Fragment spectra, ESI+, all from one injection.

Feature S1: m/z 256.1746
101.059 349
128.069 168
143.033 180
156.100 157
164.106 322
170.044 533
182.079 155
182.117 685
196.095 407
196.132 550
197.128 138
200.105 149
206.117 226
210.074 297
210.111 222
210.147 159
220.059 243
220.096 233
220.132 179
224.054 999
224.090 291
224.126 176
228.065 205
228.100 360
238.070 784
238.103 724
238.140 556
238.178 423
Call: Tentative composition C10H26NO6+. Another ion of the same compound would help confirm this. Observed at 2.2 min.

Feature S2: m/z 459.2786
87.043 79 C4H7O2+
89.059 999 C4H9O2+
107.070 46 C4H11O3+
133.085 860 C6H13O3+
177.111 132 C8H17O4+
441.138 44
Call: [M+H]+ of C20H42O11, probably decaethylene glycol, OCCOCCOCCOCCOCCOCCOCCOCCOCCOCCO. Class: Organooxygen compounds. Observed at 1.7 min.
Candidates for C20H42O11 [M+H]+, with the chance of each: decaethylene glycol, OCCOCCOCCOCCOCCOCCOCCOCCOCCOCCO 0.71; not listed 0.29

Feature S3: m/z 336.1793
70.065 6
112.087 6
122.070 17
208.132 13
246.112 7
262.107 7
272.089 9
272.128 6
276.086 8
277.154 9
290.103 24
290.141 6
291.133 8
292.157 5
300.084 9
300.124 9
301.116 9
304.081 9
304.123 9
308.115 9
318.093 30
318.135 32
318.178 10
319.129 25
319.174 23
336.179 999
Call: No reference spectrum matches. Formula: undetermined. Small ions: 122.070 C6H8N3+, 112.087 C5H10N3+, 70.065 C4H8N+. Possible markers: 70.065 (proline immonium). Observed at 2.3 min.

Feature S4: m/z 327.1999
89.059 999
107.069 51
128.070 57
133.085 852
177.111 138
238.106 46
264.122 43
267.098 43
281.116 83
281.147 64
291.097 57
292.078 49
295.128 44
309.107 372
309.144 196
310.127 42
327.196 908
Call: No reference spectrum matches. Formula: undetermined. Small ions: 133.085 C6H13O3+, 128.070 C6H10NO2+, 107.069 C4H11O3+, 89.059 C4H9O2+. Possible markers: 133.085 (polyethylene glycol unit), 89.059 (polyethylene glycol unit). Observed at 2.3 min.

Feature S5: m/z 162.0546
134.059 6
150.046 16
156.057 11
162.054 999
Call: Tentative composition C9H8NO2+. This scan alone may not settle the call. Observed at 1.9 min.

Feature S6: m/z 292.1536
96.080 10 C6H10N+
162.090 6 C10H12NO+
180.101 5 C10H14NO2+
246.074 9
246.111 10 C14H16NO3+
248.127 7 C14H18NO3+
264.120 9 C14H18NO4+
274.067 9
274.104 39
274.142 65 C16H20NO3+
275.101 6
292.153 999 precursor
Call: Tentative composition C16H22NO4+. Observed at 2.0 min.

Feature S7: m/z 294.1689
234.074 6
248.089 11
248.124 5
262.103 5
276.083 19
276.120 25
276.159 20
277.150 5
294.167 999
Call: Likely metal adduct ion. This scan alone may not settle the call. Observed at 2.4 min.

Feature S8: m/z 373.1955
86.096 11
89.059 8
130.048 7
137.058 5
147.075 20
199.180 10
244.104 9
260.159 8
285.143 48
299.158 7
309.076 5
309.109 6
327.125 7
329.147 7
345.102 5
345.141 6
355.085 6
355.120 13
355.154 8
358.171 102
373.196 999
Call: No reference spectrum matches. Formula candidates: C17H29N2O7+ (score 0.42, explains 57%). Small ions: 147.075 C5H11N2O3+, 89.059 C4H9O2+, 86.096 C5H12N+. Observed at 2.4 min.

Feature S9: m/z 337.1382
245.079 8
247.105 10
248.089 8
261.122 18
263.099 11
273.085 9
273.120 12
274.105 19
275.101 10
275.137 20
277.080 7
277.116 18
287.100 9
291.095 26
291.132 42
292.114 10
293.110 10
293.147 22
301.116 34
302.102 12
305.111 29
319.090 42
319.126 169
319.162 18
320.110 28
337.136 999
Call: Tentative composition C16H21N2O6+. Observed at 2.1 min.

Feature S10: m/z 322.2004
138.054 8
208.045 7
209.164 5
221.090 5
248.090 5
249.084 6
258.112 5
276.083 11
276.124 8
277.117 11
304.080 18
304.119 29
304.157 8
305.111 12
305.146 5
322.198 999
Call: Tentative composition C18H28NO4+. This scan alone may not settle the call. Observed at 1.9 min.

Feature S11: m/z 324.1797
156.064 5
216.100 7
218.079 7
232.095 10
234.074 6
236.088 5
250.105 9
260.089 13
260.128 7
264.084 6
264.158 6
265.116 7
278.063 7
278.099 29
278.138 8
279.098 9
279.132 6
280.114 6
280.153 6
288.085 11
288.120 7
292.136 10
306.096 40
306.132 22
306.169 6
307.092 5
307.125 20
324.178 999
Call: Tentative composition C17H26NO5+. The call may need more than this one scan. Observed at 1.7 min.

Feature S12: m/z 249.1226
203.119 7
205.133 6 C12H17N2O+
221.095 6
221.128 7
231.042 7
231.081 9
231.112 51 C13H15N2O2+
231.147 18
249.122 999 precursor
Call: Ion C13H17N2O3+, likely [M+H]+ of C13H16N2O3; structure open. Observed at 2.1 min.

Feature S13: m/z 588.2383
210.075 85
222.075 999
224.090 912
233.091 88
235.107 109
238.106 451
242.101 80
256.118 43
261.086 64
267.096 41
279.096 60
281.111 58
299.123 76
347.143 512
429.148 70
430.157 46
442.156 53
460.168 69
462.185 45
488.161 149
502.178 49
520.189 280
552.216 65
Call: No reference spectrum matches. Formula candidates: C25H38N3O13+ (score 0.23, explains 97%). Observed at 1.8 min.

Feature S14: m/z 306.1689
96.080 26 C6H10N+
256.132 6 C16H18NO2+
260.089 9
274.142 52 C16H20NO3+
278.098 6
288.012 9
288.081 12
288.120 13
288.159 6
289.116 8
306.168 999 precursor
Call: Tentative composition C17H24NO4+. This scan alone may not settle the call. Observed at 2.0 min.

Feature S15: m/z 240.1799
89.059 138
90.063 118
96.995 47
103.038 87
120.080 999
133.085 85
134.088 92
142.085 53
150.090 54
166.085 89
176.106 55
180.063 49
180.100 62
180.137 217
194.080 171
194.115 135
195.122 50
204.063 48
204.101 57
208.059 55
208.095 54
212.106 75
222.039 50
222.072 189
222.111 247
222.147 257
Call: The ion is C10H26NO5+. This scan alone may not settle the call. Observed at 1.7 min.

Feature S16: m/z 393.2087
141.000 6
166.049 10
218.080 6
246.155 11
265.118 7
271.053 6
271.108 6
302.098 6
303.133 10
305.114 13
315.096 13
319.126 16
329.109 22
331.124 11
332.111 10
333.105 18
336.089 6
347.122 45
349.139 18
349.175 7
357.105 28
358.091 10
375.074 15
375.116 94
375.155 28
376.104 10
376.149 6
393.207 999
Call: The ion is C16H34NaO9+. Another ion of the same compound would help confirm this. Observed at 1.7 min.

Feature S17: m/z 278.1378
158.080 449 C7H12NO3+
204.086 43
260.089 25
260.128 26
278.137 999 precursor
Call: Tentative composition C15H20NO4+. Observed at 2.1 min.

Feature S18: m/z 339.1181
114.053 19
136.074 18 C8H10NO+
192.101 23 C11H14NO2+
204.100 18
232.095 37 C13H14NO3+
248.089 31 C13H14NO4+
249.122 39 C13H17N2O3+
261.086 29 C13H13N2O4+
273.285 19
275.103 66
276.083 50
277.115 55
278.100 27 C14H16NO5+
279.095 53 C13H15N2O5+
293.112 185 C14H17N2O5+
294.096 49 C14H16NO6+
295.128 29 C14H19N2O5+
295.164 38
303.094 69
303.131 38
304.078 44
311.124 31
321.068 36
321.105 405 C15H17N2O6+
321.141 236
322.090 143 C15H16NO7+
322.127 29
339.115 999 precursor
Call: Ion C15H19N2O7+, likely [M+H]+ of C15H18N2O7; structure open. Observed at 1.5 min.

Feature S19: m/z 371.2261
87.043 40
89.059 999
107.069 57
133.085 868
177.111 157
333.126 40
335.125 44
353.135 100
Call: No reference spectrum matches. Formula candidates: C16H35O9+ (score 0.62, explains 50%). Top candidate: [M+H]+ of C16H34O9. Under C16H35O9+: fragment formulas: 177.111 C8H17O4+, 133.085 C6H13O3+, 107.069 C4H11O3+, 89.059 C4H9O2+, 87.043 C4H7O2+. Observed at 2.2 min.

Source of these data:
Source given for the study: environmental samples
Instrument: LTQ Orbitrap Elite
Material: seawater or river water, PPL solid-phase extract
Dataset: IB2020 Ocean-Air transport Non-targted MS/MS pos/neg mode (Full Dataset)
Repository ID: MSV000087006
